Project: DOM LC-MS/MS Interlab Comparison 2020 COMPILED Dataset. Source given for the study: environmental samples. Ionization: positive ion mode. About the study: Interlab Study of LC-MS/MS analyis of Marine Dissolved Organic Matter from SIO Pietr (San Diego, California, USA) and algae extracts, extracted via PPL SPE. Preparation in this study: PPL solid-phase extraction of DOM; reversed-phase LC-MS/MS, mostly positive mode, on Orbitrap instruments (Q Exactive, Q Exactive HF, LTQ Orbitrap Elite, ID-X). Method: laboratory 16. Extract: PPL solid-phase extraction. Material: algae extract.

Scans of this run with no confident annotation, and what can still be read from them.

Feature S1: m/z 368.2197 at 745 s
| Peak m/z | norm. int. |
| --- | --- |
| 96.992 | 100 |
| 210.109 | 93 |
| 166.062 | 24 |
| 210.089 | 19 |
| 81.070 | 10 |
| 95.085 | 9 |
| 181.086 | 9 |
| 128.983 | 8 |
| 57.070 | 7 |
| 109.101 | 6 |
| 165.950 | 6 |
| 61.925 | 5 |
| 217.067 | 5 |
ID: Ranked ion formulas (unconfirmed): C16H35NO6P+, score 0.09. By mass alone: 109.101 C8H13+, 95.085 C7H11+, 81.070 C6H9+, 57.070 C4H9+.

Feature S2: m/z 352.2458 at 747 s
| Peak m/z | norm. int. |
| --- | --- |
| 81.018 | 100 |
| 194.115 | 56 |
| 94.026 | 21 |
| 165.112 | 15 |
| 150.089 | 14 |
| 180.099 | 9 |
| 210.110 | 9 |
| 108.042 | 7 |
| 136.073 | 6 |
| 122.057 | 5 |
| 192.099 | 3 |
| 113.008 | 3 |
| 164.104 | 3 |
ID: C18H35NNaO4+; most likely C18H35NO4 as [M+Na]+. No structure assigned.
Chance of each structure for C18H35NO4 [M+Na]+: 19% CCCCCCCCC1OOC(CCCCCCCC(N)=O)O1 (in silico) | 81% not listed
Peaks: 210.110 C9H17NNaO3+ | 194.115 C9H17NNaO2+ | 180.099 C8H15NNaO2+ | 165.112 C7H17O4+ | 150.089 C7H13NNaO+ | 136.073 C6H11NNaO+ | 122.057 C5H9NNaO+ | 108.042 C4H7NNaO+ | 94.026 C3H5NNaO+ | 81.018 CH5O4+

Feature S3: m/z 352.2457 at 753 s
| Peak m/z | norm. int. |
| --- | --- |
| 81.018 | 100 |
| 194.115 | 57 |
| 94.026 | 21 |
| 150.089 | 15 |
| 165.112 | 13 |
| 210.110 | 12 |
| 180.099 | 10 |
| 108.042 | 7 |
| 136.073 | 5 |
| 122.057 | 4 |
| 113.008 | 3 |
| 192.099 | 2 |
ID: C18H35NNaO4+; most likely C18H35NO4 as [M+Na]+. No structure assigned.
Chance of each structure for C18H35NO4 [M+Na]+: 19% CCCCCCCCC1OOC(CCCCCCCC(N)=O)O1 (in silico) | 81% not listed
Peaks: 210.110 C9H17NNaO3+ | 194.115 C9H17NNaO2+ | 180.099 C8H15NNaO2+ | 165.112 C7H17O4+ | 150.089 C7H13NNaO+ | 136.073 C6H11NNaO+ | 122.057 C5H9NNaO+ | 108.042 C4H7NNaO+ | 94.026 C3H5NNaO+ | 81.018 CH5O4+

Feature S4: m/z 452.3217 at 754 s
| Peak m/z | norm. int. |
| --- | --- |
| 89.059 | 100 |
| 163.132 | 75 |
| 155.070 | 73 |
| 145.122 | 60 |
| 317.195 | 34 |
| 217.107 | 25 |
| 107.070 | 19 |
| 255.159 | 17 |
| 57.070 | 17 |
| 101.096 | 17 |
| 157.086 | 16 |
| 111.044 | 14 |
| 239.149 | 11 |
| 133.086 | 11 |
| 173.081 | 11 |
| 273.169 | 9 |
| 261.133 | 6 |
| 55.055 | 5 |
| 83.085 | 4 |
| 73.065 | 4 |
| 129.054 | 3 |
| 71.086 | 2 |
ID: [M+NH4]+ of C22H42O8, probably Bis[2-(2-butoxyethoxy)ethyl] hexandioate, CCCCOCCOCCOC(=O)CCCCC(=O)OCCOCCOCCCC.
Chance of each structure for C22H42O8 [M+NH4]+: 72% Bis[2-(2-butoxyethoxy)ethyl] hexandioate, CCCCOCCOCCOC(=O)CCCCC(=O)OCCOCCOCCCC | 28% not listed
Peaks: 239.149 C10H23O6+ | 217.107 C10H17O5+ | 173.081 C8H13O4+ | 163.132 C8H19O3+ (piece *OCCOCCOCCCC) | 157.086 C8H13O3+ | 155.070 C8H11O3+ | 145.122 C8H17O2+ (piece *CCOCCOCCCC) | 133.086 C6H13O3+ | 111.044 C6H7O2+ | 107.070 C4H11O3+ | 101.096 C6H13O+ (piece *CCOCCCC) | 89.059 C4H9O2+ | 83.085 C6H11+ | 73.065 C4H9O+ (piece *OCCCC) | 57.070 C4H9+ (piece *CCCC) | 55.055 C4H7+

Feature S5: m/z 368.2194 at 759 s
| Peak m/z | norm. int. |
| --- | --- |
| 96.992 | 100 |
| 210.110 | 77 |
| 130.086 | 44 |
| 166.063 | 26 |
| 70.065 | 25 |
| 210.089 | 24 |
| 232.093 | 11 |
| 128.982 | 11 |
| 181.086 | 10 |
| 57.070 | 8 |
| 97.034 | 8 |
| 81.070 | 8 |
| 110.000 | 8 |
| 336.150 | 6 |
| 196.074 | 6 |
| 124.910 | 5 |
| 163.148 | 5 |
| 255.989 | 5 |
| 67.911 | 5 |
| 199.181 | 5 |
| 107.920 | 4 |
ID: Ranked ion formulas (unconfirmed): C16H35NO6P+, score 0.12. By mass alone: 163.148 C12H19+, 130.086 C6H12NO2+, 81.070 C6H9+, 70.065 C4H8N+, 57.070 C4H9+. Commonly read as 70.065 (proline immonium), though other structures fit.

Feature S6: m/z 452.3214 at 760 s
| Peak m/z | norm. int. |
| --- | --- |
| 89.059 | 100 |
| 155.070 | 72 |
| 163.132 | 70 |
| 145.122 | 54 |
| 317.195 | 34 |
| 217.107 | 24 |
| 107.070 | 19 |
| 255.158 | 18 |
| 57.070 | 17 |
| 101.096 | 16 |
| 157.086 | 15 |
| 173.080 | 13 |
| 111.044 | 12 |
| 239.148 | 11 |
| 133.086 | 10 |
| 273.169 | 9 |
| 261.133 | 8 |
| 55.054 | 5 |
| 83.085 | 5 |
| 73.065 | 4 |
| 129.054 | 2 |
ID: [M+NH4]+ of C22H42O8, probably Bis[2-(2-butoxyethoxy)ethyl] hexandioate, CCCCOCCOCCOC(=O)CCCCC(=O)OCCOCCOCCCC.
Chance of each structure for C22H42O8 [M+NH4]+: 72% Bis[2-(2-butoxyethoxy)ethyl] hexandioate, CCCCOCCOCCOC(=O)CCCCC(=O)OCCOCCOCCCC | 28% not listed
Peaks: 239.148 C10H23O6+ | 217.107 C10H17O5+ | 173.080 C8H13O4+ | 163.132 C8H19O3+ (piece *OCCOCCOCCCC) | 157.086 C8H13O3+ | 155.070 C8H11O3+ | 145.122 C8H17O2+ (piece *CCOCCOCCCC) | 133.086 C6H13O3+ | 111.044 C6H7O2+ | 107.070 C4H11O3+ | 101.096 C6H13O+ (piece *CCOCCCC) | 89.059 C4H9O2+ | 83.085 C6H11+ | 73.065 C4H9O+ (piece *OCCCC) | 57.070 C4H9+ (piece *CCCC) | 55.054 C4H7+

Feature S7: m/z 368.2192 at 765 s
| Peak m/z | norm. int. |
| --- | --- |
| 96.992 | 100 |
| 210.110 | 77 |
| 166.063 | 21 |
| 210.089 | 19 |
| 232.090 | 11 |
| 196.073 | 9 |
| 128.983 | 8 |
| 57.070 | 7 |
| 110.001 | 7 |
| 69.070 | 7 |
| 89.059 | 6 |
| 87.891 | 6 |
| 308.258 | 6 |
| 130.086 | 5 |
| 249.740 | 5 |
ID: Ranked ion formulas (unconfirmed): C16H35NO6P+, score 0.22. By mass alone: 130.086 C6H12NO2+, 89.059 C4H9O2+, 69.070 C5H9+, 57.070 C4H9+.

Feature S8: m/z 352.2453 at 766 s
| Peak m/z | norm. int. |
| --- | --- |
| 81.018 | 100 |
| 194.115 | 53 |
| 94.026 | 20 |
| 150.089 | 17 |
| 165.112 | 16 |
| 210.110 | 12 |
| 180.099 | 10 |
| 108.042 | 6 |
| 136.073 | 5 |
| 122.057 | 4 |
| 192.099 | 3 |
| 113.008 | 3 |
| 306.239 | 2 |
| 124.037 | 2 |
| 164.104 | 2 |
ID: C18H35NNaO4+; most likely C18H35NO4 as [M+Na]+. No structure assigned.
Chance of each structure for C18H35NO4 [M+Na]+: 19% CCCCCCCCC1OOC(CCCCCCCC(N)=O)O1 (in silico) | 81% not listed
Peaks: 210.110 C9H17NNaO3+ | 194.115 C9H17NNaO2+ | 180.099 C8H15NNaO2+ | 165.112 C7H17O4+ | 150.089 C7H13NNaO+ | 136.073 C6H11NNaO+ | 122.057 C5H9NNaO+ | 108.042 C4H7NNaO+ | 94.026 C3H5NNaO+ | 81.018 CH5O4+

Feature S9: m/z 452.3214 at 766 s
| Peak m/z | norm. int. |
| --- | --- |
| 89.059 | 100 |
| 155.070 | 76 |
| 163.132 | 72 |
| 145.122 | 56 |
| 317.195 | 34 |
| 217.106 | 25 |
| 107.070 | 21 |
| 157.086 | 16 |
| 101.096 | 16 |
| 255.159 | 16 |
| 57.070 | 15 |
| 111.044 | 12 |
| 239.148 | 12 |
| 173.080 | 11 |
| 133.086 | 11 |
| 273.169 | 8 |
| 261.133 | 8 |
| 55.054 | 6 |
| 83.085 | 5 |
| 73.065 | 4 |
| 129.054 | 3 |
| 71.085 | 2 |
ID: [M+NH4]+ of C22H42O8, probably Bis[2-(2-butoxyethoxy)ethyl] hexandioate, CCCCOCCOCCOC(=O)CCCCC(=O)OCCOCCOCCCC.
Chance of each structure for C22H42O8 [M+NH4]+: 72% Bis[2-(2-butoxyethoxy)ethyl] hexandioate, CCCCOCCOCCOC(=O)CCCCC(=O)OCCOCCOCCCC | 28% not listed
Peaks: 239.148 C10H23O6+ | 217.106 C10H17O5+ | 173.080 C8H13O4+ | 163.132 C8H19O3+ (piece *OCCOCCOCCCC) | 157.086 C8H13O3+ | 155.070 C8H11O3+ | 145.122 C8H17O2+ (piece *CCOCCOCCCC) | 133.086 C6H13O3+ | 111.044 C6H7O2+ | 107.070 C4H11O3+ | 101.096 C6H13O+ (piece *CCOCCCC) | 89.059 C4H9O2+ | 83.085 C6H11+ | 57.070 C4H9+ (piece *CCCC) | 55.054 C4H7+

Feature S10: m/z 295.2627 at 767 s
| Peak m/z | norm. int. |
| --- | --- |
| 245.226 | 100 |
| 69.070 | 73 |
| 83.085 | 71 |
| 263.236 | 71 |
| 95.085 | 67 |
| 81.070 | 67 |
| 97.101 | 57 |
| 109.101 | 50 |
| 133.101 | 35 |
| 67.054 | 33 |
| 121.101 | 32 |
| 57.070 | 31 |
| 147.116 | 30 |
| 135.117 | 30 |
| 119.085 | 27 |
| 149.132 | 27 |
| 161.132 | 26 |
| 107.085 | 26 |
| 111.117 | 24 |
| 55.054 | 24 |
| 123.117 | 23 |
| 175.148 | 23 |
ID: Tentatively the lipid FA 18:1;O methyl ester (C19H36O3, [M+H-H2O]+).
Peaks: 263.236 C18H31O+ (CH4O lost) | 245.226 C18H29+ (CH6O2 lost) | 161.132 C12H17+ | 149.132 C11H17+ | 147.116 C11H15+ | 135.117 C10H15+ | 133.101 C10H13+ | 123.117 C9H15+ | 121.101 C9H13+ | 119.085 C9H11+ | 111.117 C8H15+ | 109.101 C8H13+ | 107.085 C8H11+ | 97.101 C7H13+ | 95.085 C7H11+ | 83.085 C6H11+ | 81.070 C6H9+ | 69.070 C5H9+ | 67.054 C5H7+ | 57.070 C4H9+ | 55.054 C4H7+

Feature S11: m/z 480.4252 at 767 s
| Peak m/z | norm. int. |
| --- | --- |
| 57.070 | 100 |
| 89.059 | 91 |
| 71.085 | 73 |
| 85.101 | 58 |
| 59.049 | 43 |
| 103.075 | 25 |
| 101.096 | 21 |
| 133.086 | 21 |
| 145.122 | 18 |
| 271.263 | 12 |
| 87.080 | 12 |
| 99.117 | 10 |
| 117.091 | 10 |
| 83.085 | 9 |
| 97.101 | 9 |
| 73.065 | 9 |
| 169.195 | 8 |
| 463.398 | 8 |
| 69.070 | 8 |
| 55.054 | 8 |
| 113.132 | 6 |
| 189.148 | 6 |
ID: [M+NH4]+ of C26H54O6; a weak lead is CCCCCCCCCCCCOCCOCCOCCOCCOCCOCCCC or something close to it. Likely class: Organooxygen compounds.
Chance of each structure for C26H54O6 [M+NH4]+: 67% CCCCCCCCCCCCOCCOCCOCCOCCOCCOCCCC | 33% not listed
Peaks: 463.398 C26H55O6+ (NH3 lost) | 189.148 C10H21O3+ | 169.195 C12H25+ | 145.122 C8H17O2+ | 117.091 C6H13O2+ | 113.132 C8H17+ | 103.075 C5H11O2+ | 101.096 C6H13O+ | 99.117 C7H15+ | 97.101 C7H13+ | 87.080 C5H11O+ | 85.101 C6H13+ | 83.085 C6H11+ | 73.065 C4H9O+ | 71.085 C5H11+ | 69.070 C5H9+ | 59.049 C3H7O+ | 57.070 C4H9+ | 55.054 C4H7+

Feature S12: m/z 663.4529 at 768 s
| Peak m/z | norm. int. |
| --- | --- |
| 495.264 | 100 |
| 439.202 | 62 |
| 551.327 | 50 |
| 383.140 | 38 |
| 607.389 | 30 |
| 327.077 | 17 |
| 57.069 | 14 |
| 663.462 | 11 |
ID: Likely Tris(2,4-di-tert-butylphenyl)phosphate, CC(C)(C)c1ccc(OP(=O)(Oc2ccc(C(C)(C)C)cc2C(C)(C)C)Oc2ccc(C(C)(C)C)cc2C(C)(C)C)c(C(C)(C)C)c1 or a close isomer (C42H63O4P, [M+H]+). Likely class: Organic phosphoric acids and derivatives.
Chance of each structure for C42H63O4P [M+H]+: 46% Tris(2,4-di-tert-butylphenyl)phosphate, CC(C)(C)c1ccc(OP(=O)(Oc2ccc(C(C)(C)C)cc2C(C)(C)C)Oc2ccc(C(C)(C)C)cc2C(C)(C)C)c(C(C)(C)C)c1 | 5% tris(3,5-ditert-butylphenyl) phosphate, CC(C)(C)c1cc(OP(=O)(Oc2cc(C(C)(C)C)cc(C(C)(C)C)c2)Oc2cc(C(C)(C)C)cc(C(C)(C)C)c2)cc(C(C)(C)C)c1 | 5% tris[2-(2,4,4-trimethylpentan-2-yl)phenyl] phosphate, CC(C)(C)CC(C)(C)c1ccccc1OP(=O)(Oc1ccccc1C(C)(C)CC(C)(C)C)Oc1ccccc1C(C)(C)CC(C)(C)C | 44% not listed
Peaks: 607.389 C38H56O4P+ (C4H8 lost) | 551.327 C34H48O4P+ | 495.264 C30H40O4P+ | 439.202 C26H32O4P+ | 383.140 C22H24O4P+ | 327.077 C18H16O4P+ | 57.069 C4H9+

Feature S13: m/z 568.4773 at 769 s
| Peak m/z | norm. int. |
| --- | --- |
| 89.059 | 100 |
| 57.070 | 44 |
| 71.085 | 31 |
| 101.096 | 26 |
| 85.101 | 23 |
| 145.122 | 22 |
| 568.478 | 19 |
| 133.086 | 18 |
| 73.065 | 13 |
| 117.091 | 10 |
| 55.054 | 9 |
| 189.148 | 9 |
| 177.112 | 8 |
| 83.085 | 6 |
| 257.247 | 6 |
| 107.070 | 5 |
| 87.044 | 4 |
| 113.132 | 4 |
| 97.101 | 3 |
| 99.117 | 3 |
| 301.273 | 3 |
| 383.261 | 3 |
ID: [M+NH4]+ of C30H62O8; a weak lead is CCCCCCCCCCCCOCCOCCOCCOCCOCCOCCOCCOCCCC or something close to it. Likely class: Organooxygen compounds.
Chance of each structure for C30H62O8 [M+NH4]+: 61% CCCCCCCCCCCCOCCOCCOCCOCCOCCOCCOCCOCCCC | 39% not listed
Peaks: 568.478 C30H66NO8+ (precursor) | 257.247 C16H33O2+ | 189.148 C10H21O3+ | 145.122 C8H17O2+ | 117.091 C6H13O2+ | 107.070 C4H11O3+ | 101.096 C6H13O+ | 85.101 C6H13+ | 83.085 C6H11+ | 73.065 C4H9O+ | 71.085 C5H11+ | 57.070 C4H9+ | 55.054 C4H7+

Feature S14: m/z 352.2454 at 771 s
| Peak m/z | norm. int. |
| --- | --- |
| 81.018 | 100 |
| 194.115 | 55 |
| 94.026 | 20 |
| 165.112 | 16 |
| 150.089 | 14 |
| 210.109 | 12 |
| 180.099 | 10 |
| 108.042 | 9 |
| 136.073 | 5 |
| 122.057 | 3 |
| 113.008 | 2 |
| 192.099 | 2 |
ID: C18H35NNaO4+; most likely C18H35NO4 as [M+Na]+. No structure assigned.
Chance of each structure for C18H35NO4 [M+Na]+: 19% CCCCCCCCC1OOC(CCCCCCCC(N)=O)O1 (in silico) | 81% not listed
Peaks: 210.109 C9H17NNaO3+ | 194.115 C9H17NNaO2+ | 180.099 C8H15NNaO2+ | 165.112 C7H17O4+ | 150.089 C7H13NNaO+ | 136.073 C6H11NNaO+ | 108.042 C4H7NNaO+ | 94.026 C3H5NNaO+ | 81.018 CH5O4+

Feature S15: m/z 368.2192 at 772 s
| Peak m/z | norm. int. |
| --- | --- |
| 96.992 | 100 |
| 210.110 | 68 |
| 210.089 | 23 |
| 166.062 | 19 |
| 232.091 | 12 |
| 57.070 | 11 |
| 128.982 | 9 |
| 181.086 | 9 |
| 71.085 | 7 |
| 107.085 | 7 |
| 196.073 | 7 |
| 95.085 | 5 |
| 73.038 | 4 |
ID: Ranked ion formulas (unconfirmed): C16H35NO6P+, score 0.23. By mass alone: 107.085 C8H11+, 95.085 C7H11+, 71.085 C5H11+, 57.070 C4H9+.

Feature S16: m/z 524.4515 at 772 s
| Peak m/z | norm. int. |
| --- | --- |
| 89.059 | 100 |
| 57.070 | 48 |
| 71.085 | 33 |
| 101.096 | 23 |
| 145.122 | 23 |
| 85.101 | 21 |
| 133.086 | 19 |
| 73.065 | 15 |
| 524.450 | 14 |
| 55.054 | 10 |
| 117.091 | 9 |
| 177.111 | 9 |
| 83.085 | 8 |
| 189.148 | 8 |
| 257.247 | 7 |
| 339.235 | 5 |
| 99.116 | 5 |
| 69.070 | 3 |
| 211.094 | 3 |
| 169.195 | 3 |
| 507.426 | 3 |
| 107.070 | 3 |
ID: Likely CCCCCCCCCCCCOCCOCCOCCOCCOCCOCCOCCCC or a close isomer (C28H58O7, [M+NH4]+). Likely class: Organooxygen compounds.
Chance of each structure for C28H58O7 [M+NH4]+: 70% CCCCCCCCCCCCOCCOCCOCCOCCOCCOCCOCCCC | 30% not listed
Peaks: 524.450 C28H62NO7+ (precursor) | 339.235 C16H35O7+ | 257.247 C16H33O2+ | 189.148 C10H21O3+ | 145.122 C8H17O2+ | 117.091 C6H13O2+ | 101.096 C6H13O+ | 99.116 C7H15+ | 85.101 C6H13+ | 83.085 C6H11+ | 73.065 C4H9O+ | 71.085 C5H11+ | 57.070 C4H9+ | 55.054 C4H7+

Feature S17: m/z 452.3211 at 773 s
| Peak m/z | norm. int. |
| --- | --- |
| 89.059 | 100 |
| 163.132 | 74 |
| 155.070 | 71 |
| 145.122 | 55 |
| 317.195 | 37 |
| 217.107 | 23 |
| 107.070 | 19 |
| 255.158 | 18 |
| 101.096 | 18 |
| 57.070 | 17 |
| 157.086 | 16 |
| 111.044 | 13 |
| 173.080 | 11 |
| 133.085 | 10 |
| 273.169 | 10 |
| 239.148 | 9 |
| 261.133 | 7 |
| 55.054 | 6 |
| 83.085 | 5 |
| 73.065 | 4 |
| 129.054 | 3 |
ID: [M+NH4]+ of C22H42O8, probably Bis[2-(2-butoxyethoxy)ethyl] hexandioate, CCCCOCCOCCOC(=O)CCCCC(=O)OCCOCCOCCCC.
Chance of each structure for C22H42O8 [M+NH4]+: 71% Bis[2-(2-butoxyethoxy)ethyl] hexandioate, CCCCOCCOCCOC(=O)CCCCC(=O)OCCOCCOCCCC | 29% not listed
Peaks: 239.148 C10H23O6+ | 217.107 C10H17O5+ | 173.080 C8H13O4+ | 163.132 C8H19O3+ (piece *OCCOCCOCCCC) | 157.086 C8H13O3+ | 155.070 C8H11O3+ | 145.122 C8H17O2+ (piece *CCOCCOCCCC) | 133.085 C6H13O3+ | 111.044 C6H7O2+ | 107.070 C4H11O3+ | 101.096 C6H13O+ (piece *CCOCCCC) | 89.059 C4H9O2+ | 83.085 C6H11+ | 73.065 C4H9O+ (piece *OCCCC) | 57.070 C4H9+ (piece *CCCC) | 55.054 C4H7+

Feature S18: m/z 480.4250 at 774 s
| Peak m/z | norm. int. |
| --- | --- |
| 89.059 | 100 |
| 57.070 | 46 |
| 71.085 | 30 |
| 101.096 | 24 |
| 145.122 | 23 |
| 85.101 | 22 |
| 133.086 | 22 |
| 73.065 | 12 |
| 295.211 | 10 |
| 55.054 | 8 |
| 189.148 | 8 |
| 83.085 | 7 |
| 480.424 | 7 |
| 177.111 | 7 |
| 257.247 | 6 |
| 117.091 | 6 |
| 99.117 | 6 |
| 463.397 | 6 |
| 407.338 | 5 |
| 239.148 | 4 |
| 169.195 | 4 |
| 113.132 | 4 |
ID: [M+NH4]+ of C26H54O6; a weak lead is CCCCCCCCCCCCOCCOCCOCCOCCOCCOCCCC or something close to it. Likely class: Organooxygen compounds.
Chance of each structure for C26H54O6 [M+NH4]+: 69% CCCCCCCCCCCCOCCOCCOCCOCCOCCOCCCC | 31% not listed
Peaks: 480.424 C26H58NO6+ (precursor) | 463.397 C26H55O6+ (NH3 lost) | 295.211 C14H31O6+ | 257.247 C16H33O2+ | 239.148 C10H23O6+ | 189.148 C10H21O3+ | 145.122 C8H17O2+ | 117.091 C6H13O2+ | 101.096 C6H13O+ | 99.117 C7H15+ | 85.101 C6H13+ | 83.085 C6H11+ | 73.065 C4H9O+ | 71.085 C5H11+ | 57.070 C4H9+ | 55.054 C4H7+

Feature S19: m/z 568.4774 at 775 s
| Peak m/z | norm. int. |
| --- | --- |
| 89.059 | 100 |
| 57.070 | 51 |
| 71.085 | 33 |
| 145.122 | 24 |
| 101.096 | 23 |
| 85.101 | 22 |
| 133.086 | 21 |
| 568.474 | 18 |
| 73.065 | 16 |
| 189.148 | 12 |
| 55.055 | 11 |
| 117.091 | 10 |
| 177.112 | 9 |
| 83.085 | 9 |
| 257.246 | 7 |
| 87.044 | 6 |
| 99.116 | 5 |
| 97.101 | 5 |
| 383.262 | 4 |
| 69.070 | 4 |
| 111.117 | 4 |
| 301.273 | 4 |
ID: [M+NH4]+ of C30H62O8; a weak lead is CCCCCCCCCCCCOCCOCCOCCOCCOCCOCCOCCOCCCC or something close to it. Likely class: Organooxygen compounds.
Chance of each structure for C30H62O8 [M+NH4]+: 61% CCCCCCCCCCCCOCCOCCOCCOCCOCCOCCOCCOCCCC | 39% not listed
Peaks: 568.474 C30H66NO8+ (precursor) | 383.262 C18H39O8+ | 257.246 C16H33O2+ | 189.148 C10H21O3+ | 145.122 C8H17O2+ | 117.091 C6H13O2+ | 111.117 C8H15+ | 101.096 C6H13O+ | 99.116 C7H15+ | 97.101 C7H13+ | 87.044 C4H7O2+ | 85.101 C6H13+ | 83.085 C6H11+ | 73.065 C4H9O+ | 71.085 C5H11+ | 69.070 C5H9+ | 57.070 C4H9+ | 55.055 C4H7+

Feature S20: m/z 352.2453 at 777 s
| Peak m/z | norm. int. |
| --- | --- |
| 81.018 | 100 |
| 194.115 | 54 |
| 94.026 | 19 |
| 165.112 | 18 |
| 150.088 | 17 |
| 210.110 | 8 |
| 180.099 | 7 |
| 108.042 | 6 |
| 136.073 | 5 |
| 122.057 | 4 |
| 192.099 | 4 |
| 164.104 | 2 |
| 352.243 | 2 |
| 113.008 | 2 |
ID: C18H35NNaO4+; most likely C18H35NO4 as [M+Na]+. No structure assigned.
Chance of each structure for C18H35NO4 [M+Na]+: 19% CCCCCCCCC1OOC(CCCCCCCC(N)=O)O1 (in silico) | 81% not listed
Peaks: 352.243 C18H35NNaO4+ (precursor) | 210.110 C9H17NNaO3+ | 194.115 C9H17NNaO2+ | 192.099 C9H15NNaO2+ | 180.099 C8H15NNaO2+ | 165.112 C7H17O4+ | 150.088 C7H13NNaO+ | 136.073 C6H11NNaO+ | 122.057 C5H9NNaO+ | 108.042 C4H7NNaO+ | 94.026 C3H5NNaO+ | 81.018 CH5O4+

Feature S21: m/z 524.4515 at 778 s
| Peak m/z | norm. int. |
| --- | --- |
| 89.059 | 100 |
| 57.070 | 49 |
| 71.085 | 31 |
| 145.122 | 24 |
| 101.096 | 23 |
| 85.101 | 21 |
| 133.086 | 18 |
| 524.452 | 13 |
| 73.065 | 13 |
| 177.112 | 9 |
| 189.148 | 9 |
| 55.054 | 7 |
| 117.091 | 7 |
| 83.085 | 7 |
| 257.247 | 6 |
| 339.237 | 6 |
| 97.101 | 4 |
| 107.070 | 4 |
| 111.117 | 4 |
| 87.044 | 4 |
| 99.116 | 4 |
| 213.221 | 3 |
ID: Likely CCCCCCCCCCCCOCCOCCOCCOCCOCCOCCOCCCC or a close isomer (C28H58O7, [M+NH4]+). Likely class: Organooxygen compounds.
Chance of each structure for C28H58O7 [M+NH4]+: 70% CCCCCCCCCCCCOCCOCCOCCOCCOCCOCCOCCCC | 30% not listed
Peaks: 524.452 C28H62NO7+ (precursor) | 339.237 C16H35O7+ | 257.247 C16H33O2+ | 189.148 C10H21O3+ | 145.122 C8H17O2+ | 117.091 C6H13O2+ | 101.096 C6H13O+ | 97.101 C7H13+ | 85.101 C6H13+ | 83.085 C6H11+ | 73.065 C4H9O+ | 71.085 C5H11+ | 57.070 C4H9+ | 55.054 C4H7+

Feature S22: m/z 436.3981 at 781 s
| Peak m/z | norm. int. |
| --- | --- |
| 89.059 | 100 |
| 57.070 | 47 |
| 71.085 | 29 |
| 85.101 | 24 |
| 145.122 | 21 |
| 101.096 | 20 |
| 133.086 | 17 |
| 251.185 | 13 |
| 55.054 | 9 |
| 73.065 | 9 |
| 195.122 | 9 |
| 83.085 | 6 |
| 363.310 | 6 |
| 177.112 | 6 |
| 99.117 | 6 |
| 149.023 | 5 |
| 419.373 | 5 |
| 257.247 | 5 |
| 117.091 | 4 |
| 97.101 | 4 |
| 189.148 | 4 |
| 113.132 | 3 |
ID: [M+NH4]+ of C24H50O5; a weak lead is 1-[2-[2-[2-(2-butoxyethoxy)ethoxy]ethoxy]ethoxy]dodecane, CCCCCCCCCCCCOCCOCCOCCOCCOCCCC or something close to it. Likely class: Organooxygen compounds.
Chance of each structure for C24H50O5 [M+NH4]+: 66% 1-[2-[2-[2-(2-butoxyethoxy)ethoxy]ethoxy]ethoxy]dodecane, CCCCCCCCCCCCOCCOCCOCCOCCOCCCC | 34% not listed
Peaks: 419.373 C24H51O5+ (NH3 lost) | 363.310 C20H43O5+ (C4H11N lost) | 251.185 C12H27O5+ | 195.122 C8H19O5+ | 145.122 C8H17O2+ | 117.091 C6H13O2+ | 101.096 C6H13O+ | 99.117 C7H15+ | 85.101 C6H13+ | 83.085 C6H11+ | 73.065 C4H9O+ | 71.085 C5H11+ | 57.070 C4H9+ | 55.054 C4H7+
